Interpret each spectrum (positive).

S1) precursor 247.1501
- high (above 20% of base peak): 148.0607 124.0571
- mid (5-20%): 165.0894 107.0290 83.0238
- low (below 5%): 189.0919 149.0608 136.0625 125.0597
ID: Unknown. RT 8.8 min.

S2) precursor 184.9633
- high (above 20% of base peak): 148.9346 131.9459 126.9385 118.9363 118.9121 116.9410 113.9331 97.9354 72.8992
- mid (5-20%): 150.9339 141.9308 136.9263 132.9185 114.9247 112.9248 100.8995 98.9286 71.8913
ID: Likely inorganic or metal-containing ion. RT 9.5 min.

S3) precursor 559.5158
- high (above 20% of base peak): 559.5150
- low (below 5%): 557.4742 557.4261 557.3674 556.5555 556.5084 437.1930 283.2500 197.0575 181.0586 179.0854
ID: Likely inorganic or metal-containing ion. This scan alone may not settle the call. RT 8.7 min.

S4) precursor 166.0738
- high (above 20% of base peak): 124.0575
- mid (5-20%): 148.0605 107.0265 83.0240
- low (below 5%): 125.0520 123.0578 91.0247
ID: Small ions: 83.0240 C3H3N2O+. RT 9.2 min.

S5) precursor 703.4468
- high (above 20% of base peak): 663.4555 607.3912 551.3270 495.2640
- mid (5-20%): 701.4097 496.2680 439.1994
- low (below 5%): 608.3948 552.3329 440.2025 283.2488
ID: Ion formula probably C42H65NaO5P+. RT 8.5 min.
Peak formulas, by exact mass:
  m/z 495.2640 C28H41NaO4P+
  m/z 607.3912 C38H56O4P+ (C4H9NaO lost)
  m/z 663.4555 C42H64O4P+ (HNaO lost)

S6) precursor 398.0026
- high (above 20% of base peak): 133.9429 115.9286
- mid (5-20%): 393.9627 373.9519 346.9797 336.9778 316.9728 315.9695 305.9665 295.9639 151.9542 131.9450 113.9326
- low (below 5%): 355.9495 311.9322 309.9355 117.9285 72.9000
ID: Likely inorganic or metal-containing ion. RT 9.8 min.

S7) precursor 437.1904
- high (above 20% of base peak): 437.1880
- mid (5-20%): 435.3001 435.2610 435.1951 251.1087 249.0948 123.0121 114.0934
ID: Ion formula probably C25H29N2O3S+. This scan alone may not settle the call. RT 8.8 min.

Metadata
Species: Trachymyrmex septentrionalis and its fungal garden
Mass spectrometer: impact HD
Latitude and longitude as deposited: 39.87 N, 74.53 W
Extract: dichloromethane:methanol 2:1
Material: fungus garden
Data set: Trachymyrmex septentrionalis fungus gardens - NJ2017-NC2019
